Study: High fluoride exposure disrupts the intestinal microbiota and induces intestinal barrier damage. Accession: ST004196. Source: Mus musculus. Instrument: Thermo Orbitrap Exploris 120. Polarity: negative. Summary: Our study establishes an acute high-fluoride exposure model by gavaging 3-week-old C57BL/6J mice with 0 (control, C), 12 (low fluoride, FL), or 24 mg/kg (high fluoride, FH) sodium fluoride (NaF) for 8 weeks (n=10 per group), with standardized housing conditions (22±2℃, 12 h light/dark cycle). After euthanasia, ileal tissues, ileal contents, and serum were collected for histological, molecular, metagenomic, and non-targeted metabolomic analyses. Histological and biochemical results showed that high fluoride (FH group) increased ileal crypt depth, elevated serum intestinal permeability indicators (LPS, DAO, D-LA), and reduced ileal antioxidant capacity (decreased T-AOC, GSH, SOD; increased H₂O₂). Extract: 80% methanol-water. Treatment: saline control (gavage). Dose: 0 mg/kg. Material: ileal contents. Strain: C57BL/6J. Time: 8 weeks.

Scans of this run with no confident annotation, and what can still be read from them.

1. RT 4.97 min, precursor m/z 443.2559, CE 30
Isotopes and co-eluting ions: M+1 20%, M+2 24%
[64.9127,2]
[124.0066,3]
[363.2194,16]
[405.2686,2]
[407.2788,100] "C24H39O5-"
[407.3483,3]
[408.2820,4]
Identity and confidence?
[M+Cl]- of C24H40O5; best candidate, uncertain: cholic acid, CC(CCC(=O)O)C1CCC2C3C(O)CC4CC(O)CCC4(C)C3CC(O)C12C. Class: Steroids and steroid derivatives.
Ranked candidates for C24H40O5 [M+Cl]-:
  cholic acid, CC(CCC(=O)O)C1CCC2C3C(O)CC4CC(O)CCC4(C)C3CC(O)C12C 62%
  3alpha,11beta,12beta-Trihydroxy-5beta-cholan-24-oic Acid, CC(CCC(=O)O)C1CCC2C3CCC4CC(O)CCC4(C)C3C(O)C(O)C12C 7%
  Muricholic acid, CC(CCC(=O)O)C1CCC2C3C(O)C(O)C4CC(O)CCC4(C)C3CCC12C 7%
  1,3,12-Trihydroxycholan-24-oic acid, CC(CCC(=O)O)C1CCC2C3CCC4CC(O)CC(O)C4(C)C3CC(O)C12C 5%
  CC(CCC(=O)O)C1CCC2C3C(O)CC4CC(O)CCC4(C)C3C(O)CC12C 4%
  something else 15%

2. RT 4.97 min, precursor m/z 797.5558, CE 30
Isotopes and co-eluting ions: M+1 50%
[391.2841,22] "C24H39O4-"
[405.2629,100] "C24H37O5-"
[406.2666,4]
[407.2788,3]
Annotation?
Tentative composition C48H77O9-.

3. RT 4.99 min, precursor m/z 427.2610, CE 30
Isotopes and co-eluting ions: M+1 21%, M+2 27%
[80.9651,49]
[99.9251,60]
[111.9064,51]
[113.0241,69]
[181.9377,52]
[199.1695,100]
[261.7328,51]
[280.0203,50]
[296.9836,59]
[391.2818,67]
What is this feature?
Composition C24H40ClO4-; not identified further. This scan alone may not settle the call.

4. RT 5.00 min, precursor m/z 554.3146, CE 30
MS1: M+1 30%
[124.0071,7] "C2H6NO3S-"
[164.0714,1] "C9H10NO2-"
[180.0661,1] "C9H10NO3-"
[378.2405,1]
[554.3151,100] "C29H48NO7S- precursor"
What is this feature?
C29H48NO7S-; most likely C29H49NO7S as [M-H]-. No structure assigned. This scan alone may not settle the call.

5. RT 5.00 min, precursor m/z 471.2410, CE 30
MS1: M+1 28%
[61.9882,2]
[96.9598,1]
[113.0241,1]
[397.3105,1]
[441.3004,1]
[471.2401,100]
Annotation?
Composition C24H39O7S-; not identified further. This scan alone may not settle the call.

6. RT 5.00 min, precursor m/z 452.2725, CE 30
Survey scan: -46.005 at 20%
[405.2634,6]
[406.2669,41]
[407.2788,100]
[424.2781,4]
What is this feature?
Composition C25H39O7-; not identified further. The selected precursor is its M+1 isotope peak.

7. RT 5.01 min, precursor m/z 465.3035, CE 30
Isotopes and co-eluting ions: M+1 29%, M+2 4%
[73.0295,3]
[96.9599,100] "HO4S-"
[98.9559,3]
[124.0073,13]
[152.9955,4]
[162.8393,5]
[374.2664,3]
[420.2804,3]
[421.2589,31]
[465.3038,81] "C27H45O4S- precursor"
Identity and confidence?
Likely cholesterol sulfate, CC(C)CCCC(C)C1CCC2C3CC=C4CC(OS(=O)(=O)O)CCC4(C)C3CCC12C or a close isomer (C27H46O4S, [M-H]-). Class: Steroids and steroid derivatives.

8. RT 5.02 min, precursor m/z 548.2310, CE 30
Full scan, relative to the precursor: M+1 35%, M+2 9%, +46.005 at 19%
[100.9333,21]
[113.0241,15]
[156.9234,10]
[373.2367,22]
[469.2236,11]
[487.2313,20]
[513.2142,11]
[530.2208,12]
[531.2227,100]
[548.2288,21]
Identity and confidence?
Losses from the precursor: H2O to 530.2208. Formula: undetermined. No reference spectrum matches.
